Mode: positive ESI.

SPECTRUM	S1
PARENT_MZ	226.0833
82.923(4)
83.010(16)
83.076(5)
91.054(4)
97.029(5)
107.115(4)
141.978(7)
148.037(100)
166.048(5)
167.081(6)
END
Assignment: Tentative composition C9H17KNO3+. Another ion of the same compound would help confirm this. Observed at 4.3 min.

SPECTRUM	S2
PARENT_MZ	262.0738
58.066(2)
59.073(4)
60.081(37) C3H10N+
85.028(100) C4H5O2+
101.023(4)
103.039(7) C4H7O3+
119.034(2)
144.102(11) C7H14NO2+
158.027(2)
185.044(3)
203.055(18)
204.032(37) C7H10NO4S+
218.138(17)
262.073(10) C10H16NO5S+ precursor
END
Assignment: Tentative composition C10H16NO5S+. Observed at 4.9 min.

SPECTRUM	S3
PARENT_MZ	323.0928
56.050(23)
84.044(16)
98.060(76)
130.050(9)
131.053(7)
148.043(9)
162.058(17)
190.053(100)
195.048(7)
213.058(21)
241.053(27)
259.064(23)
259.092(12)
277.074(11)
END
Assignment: Small ions: 98.060 C5H8NO+, 84.044 C4H6NO+, 56.050 C3H6N+. Often a marker: 84.044 (glutamate or glutamine fragment); isomers are possible. No confident formula. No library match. Observed at 5.0 min.

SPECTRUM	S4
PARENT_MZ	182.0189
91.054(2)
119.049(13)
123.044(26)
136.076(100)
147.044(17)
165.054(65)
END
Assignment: No confident formula. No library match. Observed at 4.7 min.

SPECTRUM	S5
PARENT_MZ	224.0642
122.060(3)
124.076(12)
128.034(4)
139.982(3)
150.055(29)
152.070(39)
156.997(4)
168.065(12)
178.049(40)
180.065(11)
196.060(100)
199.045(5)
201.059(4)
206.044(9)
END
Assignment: No confident formula. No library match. Observed at 4.2 min.

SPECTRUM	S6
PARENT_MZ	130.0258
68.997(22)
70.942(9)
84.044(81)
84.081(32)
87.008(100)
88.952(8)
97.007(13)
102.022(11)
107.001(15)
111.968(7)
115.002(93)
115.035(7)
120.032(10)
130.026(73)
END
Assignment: Small ions: 115.002 C4H3O4+, 87.008 C3H3O3+. No confident formula. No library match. Observed at 4.4 min.

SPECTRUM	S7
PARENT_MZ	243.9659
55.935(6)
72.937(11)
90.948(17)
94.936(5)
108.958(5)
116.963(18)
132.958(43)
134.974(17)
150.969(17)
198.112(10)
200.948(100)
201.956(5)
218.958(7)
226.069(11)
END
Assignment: Reads as inorganic or metal-containing ion. Observed at 4.5 min.

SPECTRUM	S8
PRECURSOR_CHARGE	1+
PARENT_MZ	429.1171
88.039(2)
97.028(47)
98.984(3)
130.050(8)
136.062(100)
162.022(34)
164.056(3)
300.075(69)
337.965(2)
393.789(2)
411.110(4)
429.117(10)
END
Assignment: Mass differences fit C5H7NO3 to 300.075. Small ions: 136.062 C5H6N5+, 130.050 C5H8NO3+, 97.028 C5H5O2+. Often a marker: 136.062 (protonated adenine); isomers are possible. No confident formula. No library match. Observed at 4.5 min.

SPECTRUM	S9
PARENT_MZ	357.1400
68.050(2)
84.044(2)
86.060(34) C4H8NO+
169.036(14) C5H5N4O3+
169.060(3)
189.087(100) C7H13N2O4+
236.103(3)
282.108(14) C12H16N3O5+
311.133(2)
339.129(3)
357.138(4) C14H21N4O7+ precursor
END
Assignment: Tentative composition C14H21N4O7+. Observed at 5.0 min.

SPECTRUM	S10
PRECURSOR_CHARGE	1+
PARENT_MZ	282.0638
95.049(100) C6H7O+
111.044(11) C6H7O2+
113.060(12) C6H9O2+
121.028(13) C7H5O2+
126.022(72) C2H8NO3S+
139.039(19) C7H7O3+
150.077(60)
204.032(10) C7H10NO4S+
218.047(18) C8H12NO4S+
222.043(24) C7H12NO5S+
236.058(16) C8H14NO5S+
246.043(18) C9H12NO5S+
264.052(88) C9H14NO6S+
282.062(14) C9H16NO7S+ precursor
END
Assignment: Tentative composition C9H16NO7S+. Observed at 4.9 min.

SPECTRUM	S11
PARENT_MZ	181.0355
67.029(5) C3H3N2+
68.013(2) C3H2NO+
69.034(3) C4H5O+
82.040(2) C3H4N3+
95.024(13) C4H3N2O+
110.035(14) C4H4N3O+
113.034(7) C4H5N2O2+
135.043(2)
136.015(3)
138.030(12) C5H4N3O2+
153.041(2) C5H5N4O2+
156.040(27)
181.036(100) C6H5N4O3+ precursor
END
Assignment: Tentative composition C6H5N4O3+. The call may need more than this one scan. Observed at 5.1 min.
Chance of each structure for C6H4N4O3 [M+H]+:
17% Violapterin, Oc1cnc2c(O)nc(O)nc2n1
4% O=c1cnc2[nH]c(=O)[nH]c(=O)c2[nH]1
79% other

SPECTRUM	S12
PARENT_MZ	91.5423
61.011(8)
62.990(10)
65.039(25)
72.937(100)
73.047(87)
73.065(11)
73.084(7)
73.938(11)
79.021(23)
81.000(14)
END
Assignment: No confident formula. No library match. Observed at 4.0 min.

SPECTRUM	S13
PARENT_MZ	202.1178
62.060(4) C2H8NO+
70.065(46) C4H8N+
71.049(6) C4H7O+
71.060(18) C3H7N2+
71.086(3) C5H11+
88.076(11) C4H10NO+
88.087(3) C3H10N3+
102.091(27) C5H12NO+
114.054(4) C5H8NO2+
140.118(6) C7H14N3+
142.049(4) C6H8NO3+
156.065(4) C7H10NO3+
158.129(12) C7H16N3O+
202.119(100) C8H16N3O3+ precursor
END
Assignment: [M+H]+ of C8H15N3O3; best candidate, uncertain: 2-Oxo-5-(3,3-dimethylguanidine-1-yl)pentanoic acid, CN(C)C(N)=NCCCC(=O)C(=O)O. Class: Carboxylic acids and derivatives. Observed at 4.1 min.
Chance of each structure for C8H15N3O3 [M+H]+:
58% 2-Oxo-5-(3,3-dimethylguanidine-1-yl)pentanoic acid, CN(C)C(N)=NCCCC(=O)C(=O)O
33% 5-(3,3'-dimethylguanidino)-2-oxopentanoate, CN=C(NC)NCCCC(=O)C(=O)O
9% other

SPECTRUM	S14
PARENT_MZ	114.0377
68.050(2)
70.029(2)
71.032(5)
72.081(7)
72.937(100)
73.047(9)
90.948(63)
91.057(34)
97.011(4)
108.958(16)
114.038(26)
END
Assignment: Tentative composition C4H5N2O2+. What was isolated is the M+1 isotope of that ion. Observed at 4.7 min.

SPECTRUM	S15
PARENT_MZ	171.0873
72.044(11) C3H6NO+
83.060(1)
83.085(2)
89.071(26) C3H9N2O+
101.069(4)
111.055(2)
115.085(1)
125.069(13)
129.064(38)
143.080(1)
153.064(12)
155.056(3) C5H7N4O2+
156.064(47) C5H8N4O2+•
171.087(100) C6H11N4O2+ precursor
END
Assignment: Composition C6H11N4O2+; not identified further. A better scan would help confirm this. Observed at 4.7 min.

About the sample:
Species: Homo sapiens
Material: meconium
Method: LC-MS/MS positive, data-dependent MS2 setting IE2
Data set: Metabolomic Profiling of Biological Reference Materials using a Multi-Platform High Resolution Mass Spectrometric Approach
